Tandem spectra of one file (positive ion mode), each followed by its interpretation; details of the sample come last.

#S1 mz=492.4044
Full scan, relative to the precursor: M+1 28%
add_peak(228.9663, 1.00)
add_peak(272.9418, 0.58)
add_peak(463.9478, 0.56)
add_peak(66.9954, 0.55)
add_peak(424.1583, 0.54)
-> Tentative composition C30H54NO4+. This scan alone may not settle the call. RT = 294 s CE 23.

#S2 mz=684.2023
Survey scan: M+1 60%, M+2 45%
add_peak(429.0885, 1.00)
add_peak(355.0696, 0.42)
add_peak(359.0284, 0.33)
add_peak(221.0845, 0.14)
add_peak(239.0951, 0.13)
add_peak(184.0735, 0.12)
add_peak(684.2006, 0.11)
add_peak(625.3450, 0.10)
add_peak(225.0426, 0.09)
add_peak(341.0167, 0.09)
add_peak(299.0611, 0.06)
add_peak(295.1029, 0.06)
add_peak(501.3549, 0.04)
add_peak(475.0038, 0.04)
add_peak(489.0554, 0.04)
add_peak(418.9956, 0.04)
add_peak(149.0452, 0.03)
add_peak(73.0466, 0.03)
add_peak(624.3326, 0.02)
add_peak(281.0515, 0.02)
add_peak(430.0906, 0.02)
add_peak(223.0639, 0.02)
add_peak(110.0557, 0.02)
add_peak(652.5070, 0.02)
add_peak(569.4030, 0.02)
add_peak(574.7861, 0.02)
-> Likely siloxane background ion. (p = 0.95). RT = 295 s CE 23.

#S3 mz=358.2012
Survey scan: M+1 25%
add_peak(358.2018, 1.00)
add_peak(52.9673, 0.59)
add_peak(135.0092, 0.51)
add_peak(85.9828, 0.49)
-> Tentative composition C21H28NO4+. This scan alone may not settle the call. RT = 296 s CE 23.

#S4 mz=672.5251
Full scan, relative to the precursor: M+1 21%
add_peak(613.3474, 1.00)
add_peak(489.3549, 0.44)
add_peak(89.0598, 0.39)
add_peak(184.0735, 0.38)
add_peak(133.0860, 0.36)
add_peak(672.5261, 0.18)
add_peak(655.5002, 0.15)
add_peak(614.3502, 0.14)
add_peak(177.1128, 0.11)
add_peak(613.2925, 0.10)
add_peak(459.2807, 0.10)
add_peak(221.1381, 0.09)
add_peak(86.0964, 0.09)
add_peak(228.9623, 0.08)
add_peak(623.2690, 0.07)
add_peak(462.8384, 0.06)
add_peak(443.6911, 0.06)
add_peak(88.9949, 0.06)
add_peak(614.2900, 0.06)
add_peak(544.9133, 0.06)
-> Precursor loses NH3 to 655.5002. No confident formula. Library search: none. RT = 296 s CE 23.

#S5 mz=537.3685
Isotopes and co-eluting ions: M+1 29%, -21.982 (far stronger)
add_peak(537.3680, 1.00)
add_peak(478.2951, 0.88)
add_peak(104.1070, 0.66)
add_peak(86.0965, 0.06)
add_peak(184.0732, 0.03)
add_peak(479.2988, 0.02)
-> Precursor loses C3H9N to 478.2951. No confident formula. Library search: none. RT = 297 s CE 23.

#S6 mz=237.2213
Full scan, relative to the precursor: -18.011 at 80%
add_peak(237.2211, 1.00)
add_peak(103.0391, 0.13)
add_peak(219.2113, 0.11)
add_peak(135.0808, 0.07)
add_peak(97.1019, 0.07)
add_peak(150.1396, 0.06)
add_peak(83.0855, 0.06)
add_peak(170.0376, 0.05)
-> Tentative composition C16H29O+. (p = 0.73). RT = 297 s CE 23.
Candidates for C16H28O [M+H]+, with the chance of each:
- 1-[(1S)-3-methyl-1-bicyclo[3.3.1]nonanyl]cyclohexan-1-ol, CC1CC2CCCC(C3(O)CCCCC3)(C1)C2 (26%)
- 2-methyl-1-oxaspiro[4.11]hexadec-3-ene, CC1C=CC2(CCCCCCCCCCC2)O1 (4%)
- not listed (70%)
Peaks:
- 83.0855: C6H11+
- 97.1019: C7H13+
- 219.2113: C16H27+
- 237.2211: C16H29O+ precursor

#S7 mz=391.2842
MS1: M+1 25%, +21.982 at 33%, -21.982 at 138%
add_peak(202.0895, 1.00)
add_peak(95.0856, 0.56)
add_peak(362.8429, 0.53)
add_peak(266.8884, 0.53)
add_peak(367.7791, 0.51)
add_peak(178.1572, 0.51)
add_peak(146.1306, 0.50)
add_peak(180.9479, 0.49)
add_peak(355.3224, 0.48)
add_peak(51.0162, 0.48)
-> Tentative composition C24H39O4+. This scan alone may not settle the call. RT = 298 s CE 23.

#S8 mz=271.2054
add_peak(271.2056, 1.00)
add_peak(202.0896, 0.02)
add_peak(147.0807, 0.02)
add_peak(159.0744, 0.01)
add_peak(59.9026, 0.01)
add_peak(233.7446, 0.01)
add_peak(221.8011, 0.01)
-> Ion formula C19H27O+; adduct and structure open. This scan alone may not settle the call. RT = 299 s CE 23.

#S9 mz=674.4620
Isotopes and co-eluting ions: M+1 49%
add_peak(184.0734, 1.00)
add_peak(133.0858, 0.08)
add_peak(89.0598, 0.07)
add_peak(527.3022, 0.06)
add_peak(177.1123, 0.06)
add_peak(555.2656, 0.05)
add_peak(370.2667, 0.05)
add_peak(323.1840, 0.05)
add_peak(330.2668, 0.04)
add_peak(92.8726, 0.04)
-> No confident formula. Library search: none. RT = 299 s CE 23.

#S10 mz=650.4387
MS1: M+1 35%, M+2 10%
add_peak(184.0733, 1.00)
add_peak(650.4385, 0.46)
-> Ion formula C33H65NO9P+; adduct and structure open. Likely class: Glycerophospholipids. This scan alone may not settle the call. (p = 0.98). RT = 300 s CE 23.
Peaks:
- 184.0733: C5H15NO4P+
- 650.4385: C33H65NO9P+ precursor

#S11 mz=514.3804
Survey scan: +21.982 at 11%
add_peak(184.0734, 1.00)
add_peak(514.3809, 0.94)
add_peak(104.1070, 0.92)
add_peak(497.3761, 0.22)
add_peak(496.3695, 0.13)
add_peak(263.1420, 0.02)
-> Precursor loses H2O to 496.3695. No confident formula. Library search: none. RT = 300 s CE 23.

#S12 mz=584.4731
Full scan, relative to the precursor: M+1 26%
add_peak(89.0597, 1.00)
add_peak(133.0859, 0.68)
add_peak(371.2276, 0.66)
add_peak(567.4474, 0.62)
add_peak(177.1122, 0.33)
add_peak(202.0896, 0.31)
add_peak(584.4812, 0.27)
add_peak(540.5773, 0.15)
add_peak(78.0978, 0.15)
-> [M+NH4]+ of C30H62O9; a weak lead is CCCCCCCCCCCCCCOCCOCCOCCOCCOCCOCCOCCOCCO or something close to it. Likely class: Organooxygen compounds. (p = 0.69). RT = 300 s CE 23.
Candidates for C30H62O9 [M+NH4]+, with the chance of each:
- CCCCCCCCCCCCCCOCCOCCOCCOCCOCCOCCOCCOCCO (69%)
- not listed (31%)
Peaks:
- 89.0597: C4H9O2+
- 133.0859: C6H13O3+
- 177.1122: C8H17O4+
- 371.2276: C16H35O9+
- 567.4474: C30H63O9+

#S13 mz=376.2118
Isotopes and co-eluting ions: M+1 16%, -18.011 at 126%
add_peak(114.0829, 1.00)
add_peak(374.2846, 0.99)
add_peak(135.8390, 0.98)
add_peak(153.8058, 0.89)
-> Tentative composition C21H30NO5+. This scan alone may not settle the call. RT = 301 s CE 23.

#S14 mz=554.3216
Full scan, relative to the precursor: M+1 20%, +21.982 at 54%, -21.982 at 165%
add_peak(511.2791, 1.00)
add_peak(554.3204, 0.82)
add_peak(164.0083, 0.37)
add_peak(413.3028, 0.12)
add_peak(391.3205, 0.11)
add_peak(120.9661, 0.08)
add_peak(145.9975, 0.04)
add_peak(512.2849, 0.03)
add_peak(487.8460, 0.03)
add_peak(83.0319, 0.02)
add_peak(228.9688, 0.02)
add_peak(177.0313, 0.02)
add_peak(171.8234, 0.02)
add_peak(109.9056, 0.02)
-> Probably PE O-22:3, C27H50NO7P, as [M+Na]+. (p = 0.88). RT = 301 s CE 23.
Peaks:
- 145.9975: C2H6NNaO3P+
- 164.0083: C2H8NNaO4P+
- 391.3205: C25H43O3+
- 511.2791: C25H45NaO7P+
- 554.3204: C27H50NNaO7P+ precursor

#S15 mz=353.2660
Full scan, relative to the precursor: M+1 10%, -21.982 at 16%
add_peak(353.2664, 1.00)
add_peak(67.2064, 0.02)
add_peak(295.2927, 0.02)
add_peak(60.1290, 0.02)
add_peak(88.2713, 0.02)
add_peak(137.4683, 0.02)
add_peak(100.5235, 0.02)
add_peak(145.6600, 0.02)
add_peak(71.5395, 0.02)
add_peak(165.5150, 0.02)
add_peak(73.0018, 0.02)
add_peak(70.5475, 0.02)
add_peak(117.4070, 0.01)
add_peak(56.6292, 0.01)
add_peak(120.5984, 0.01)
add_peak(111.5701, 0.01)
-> Tentative composition C19H38NaO4+. This ion alone may not settle the call. RT = 303 s CE 23.

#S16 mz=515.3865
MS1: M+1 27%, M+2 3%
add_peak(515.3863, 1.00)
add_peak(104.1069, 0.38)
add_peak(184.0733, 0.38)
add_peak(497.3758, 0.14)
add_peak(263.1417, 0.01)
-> Precursor loses H2O to 497.3758. Formula candidates: C28H55N2O4S+, score 0.52. If right, neutral C28H54N2O4S, [M+H]+. If C28H55N2O4S+: main product ions: 497.3758 C28H53N2O3S+, 104.1069 C5H14NO+. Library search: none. RT = 303 s CE 23.

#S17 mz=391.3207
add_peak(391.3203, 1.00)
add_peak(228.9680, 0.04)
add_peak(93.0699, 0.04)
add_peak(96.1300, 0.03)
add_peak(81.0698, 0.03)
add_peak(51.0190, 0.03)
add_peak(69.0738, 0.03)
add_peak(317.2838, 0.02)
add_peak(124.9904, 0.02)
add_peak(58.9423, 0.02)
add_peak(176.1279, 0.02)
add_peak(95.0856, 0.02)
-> Tentative composition C25H43O3+. This scan alone may not settle the call. The spectrum may be mixed. RT = 303 s CE 23.

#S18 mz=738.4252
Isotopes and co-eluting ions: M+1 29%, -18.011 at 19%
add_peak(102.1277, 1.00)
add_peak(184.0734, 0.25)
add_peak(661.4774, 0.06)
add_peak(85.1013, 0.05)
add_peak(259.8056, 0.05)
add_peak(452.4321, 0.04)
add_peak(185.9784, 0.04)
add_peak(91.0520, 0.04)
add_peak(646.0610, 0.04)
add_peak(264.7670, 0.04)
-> No confident formula. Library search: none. RT = 303 s CE 23.

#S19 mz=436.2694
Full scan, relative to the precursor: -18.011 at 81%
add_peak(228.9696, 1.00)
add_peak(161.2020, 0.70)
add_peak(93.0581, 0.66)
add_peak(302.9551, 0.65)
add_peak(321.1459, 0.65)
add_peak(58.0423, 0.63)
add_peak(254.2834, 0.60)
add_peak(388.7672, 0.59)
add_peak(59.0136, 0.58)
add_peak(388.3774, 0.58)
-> Tentative composition C24H38NO6+. This scan alone may not settle the call. Some main peaks are unassigned, so the spectrum may be mixed. RT = 304 s CE 23.

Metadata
Sample origin: Homo sapiens
MS platform: Thermo Orbitrap Exploris 240
Preparation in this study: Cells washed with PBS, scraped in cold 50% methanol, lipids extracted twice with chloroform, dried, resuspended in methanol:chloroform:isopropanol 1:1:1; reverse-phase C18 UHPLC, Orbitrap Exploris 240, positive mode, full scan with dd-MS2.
This injection: time: 48 hours post infection; strain: HFF-hTERT fibroblasts; material: cultured fibroblast cells; treatment: mock infection; chromatography: Reversed phase; Phenomenex Kinetex C18 (100 x 2.1mm,2.6um)
Project: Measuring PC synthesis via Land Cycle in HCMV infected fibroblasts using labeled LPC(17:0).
